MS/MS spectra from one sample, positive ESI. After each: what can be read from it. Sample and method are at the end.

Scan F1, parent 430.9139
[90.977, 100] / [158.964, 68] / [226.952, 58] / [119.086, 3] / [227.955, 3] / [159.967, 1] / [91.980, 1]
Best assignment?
Reads as salt cluster ion (C6H6O12Na7+). Eluted at 8.2 min.

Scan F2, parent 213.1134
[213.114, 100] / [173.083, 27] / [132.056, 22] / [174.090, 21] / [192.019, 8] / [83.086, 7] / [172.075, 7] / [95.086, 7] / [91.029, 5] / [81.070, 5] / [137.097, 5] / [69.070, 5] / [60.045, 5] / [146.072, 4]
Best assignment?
Tentative composition C12H13N4+. This ion alone may not settle the call. Eluted at 8.2 min.

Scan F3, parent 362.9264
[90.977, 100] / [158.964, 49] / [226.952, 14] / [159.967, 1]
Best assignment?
Reads as salt cluster ion (C5H5O10Na6+). Eluted at 8.2 min.

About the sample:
Acquired on: Q Exactive
This injection: run type: blank
Data set: Mono-Colonized GF Reporter Mice
Keywords: Germ-free, Mouse
